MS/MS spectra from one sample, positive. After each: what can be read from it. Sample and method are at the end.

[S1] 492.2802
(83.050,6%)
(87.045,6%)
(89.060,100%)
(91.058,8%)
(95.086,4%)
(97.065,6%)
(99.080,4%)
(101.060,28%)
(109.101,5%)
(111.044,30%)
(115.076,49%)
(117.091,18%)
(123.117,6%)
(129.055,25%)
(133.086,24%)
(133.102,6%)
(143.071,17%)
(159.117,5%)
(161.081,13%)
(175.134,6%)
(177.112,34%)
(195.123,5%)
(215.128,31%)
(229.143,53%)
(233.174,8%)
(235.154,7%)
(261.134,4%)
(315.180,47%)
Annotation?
Best ion formula, uncertain: C23H42NO10+. (p = 0.60). Retention 602 s.
Peak formulas, by exact mass: 83.050 = C5H7O+; 87.045 = C4H7O2+; 89.060 = C4H9O2+; 95.086 = C7H11+; 97.065 = C6H9O+; 99.080 = C6H11O+; 101.060 = C5H9O2+; 109.101 = C8H13+; 111.044 = C6H7O2+; 115.076 = C6H11O2+; 117.091 = C6H13O2+; 123.117 = C9H15+; 129.055 = C6H9O3+; 133.086 = C6H13O3+; 133.102 = C10H13+; 143.071 = C7H11O3+; 159.117 = C12H15+; 161.081 = C7H13O4+; 175.134 = C9H19O3+; 177.112 = C8H17O4+; 195.123 = C8H19O5+; 215.128 = C11H19O4+; 229.143 = C12H21O4+; 233.174 = C12H25O4+; 235.154 = C11H23O5+; 261.134 = C12H21O6+; 315.180 = C16H27O6+

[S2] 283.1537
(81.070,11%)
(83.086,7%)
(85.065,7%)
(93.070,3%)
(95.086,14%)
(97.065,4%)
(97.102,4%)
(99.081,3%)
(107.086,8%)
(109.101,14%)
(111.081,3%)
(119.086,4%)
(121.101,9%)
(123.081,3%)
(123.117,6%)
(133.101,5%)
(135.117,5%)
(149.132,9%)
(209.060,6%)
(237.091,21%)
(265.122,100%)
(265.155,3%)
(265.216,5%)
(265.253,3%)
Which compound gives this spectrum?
Likely formula C15H22O5 ([M+H]+, ion C15H23O5+). Some main peaks are unassigned, so the spectrum may be mixed. Retention 592 s.

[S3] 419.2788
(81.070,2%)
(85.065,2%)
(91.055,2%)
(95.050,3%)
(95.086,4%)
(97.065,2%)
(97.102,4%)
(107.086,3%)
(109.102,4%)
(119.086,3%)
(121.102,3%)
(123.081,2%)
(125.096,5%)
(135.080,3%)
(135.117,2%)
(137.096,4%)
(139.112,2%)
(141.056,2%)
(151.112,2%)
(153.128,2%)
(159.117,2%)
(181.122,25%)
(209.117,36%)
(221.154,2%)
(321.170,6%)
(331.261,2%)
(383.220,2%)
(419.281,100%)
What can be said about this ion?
[M+H]+ of C25H38O5; probably smenopyrone, CCc1oc(C(C)C(O)C(C)C2=C(C)C(=O)C(C)C(C(C)CC)O2)c(C)c(=O)c1C or a near isomer. Class: Prenol lipids. (p = 0.77). Retention 603 s.
Chance of each structure for C25H38O5 [M+H]+: smenopyrone, CCc1oc(C(C)C(O)C(C)C2=C(C)C(=O)C(C)C(C(C)CC)O2)c(C)c(=O)c1C: 0.39; not listed: 0.61
Peak formulas, by exact mass: 81.070 = C6H9+; 85.065 = C5H9O+; 91.055 = C7H7+; 95.050 = C6H7O+; 95.086 = C7H11+; 97.065 = C6H9O+; 97.102 = C7H13+; 107.086 = C8H11+; 109.102 = C8H13+; 119.086 = C9H11+; 121.102 = C9H13+; 123.081 = C8H11O+; 125.096 = C8H13O+; 135.080 = C9H11O+; 135.117 = C10H15+; 137.096 = C9H13O+; 139.112 = C9H15O+; 141.056 = C7H9O3+; 151.112 = C10H15O+; 153.128 = C10H17O+; 159.117 = C12H15+; 181.122 = C11H17O2+; 209.117 = C12H17O3+; 221.154 = C14H21O2+; 321.170 = C18H25O5+ loss of C7H14; 419.281 = C25H39O5+ (precursor)

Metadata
Source given for the study: environmental samples
Acquired on: Q Exactive
Preparation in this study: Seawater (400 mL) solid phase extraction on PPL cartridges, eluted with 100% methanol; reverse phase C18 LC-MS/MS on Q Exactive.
Depth (m): 10
Material: seawater dissolved organic matter
Setting: reef
Method: C18 reverse phase, Q Exactive
Extract: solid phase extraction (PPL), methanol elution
Project: DOM samples from Aruba 2019
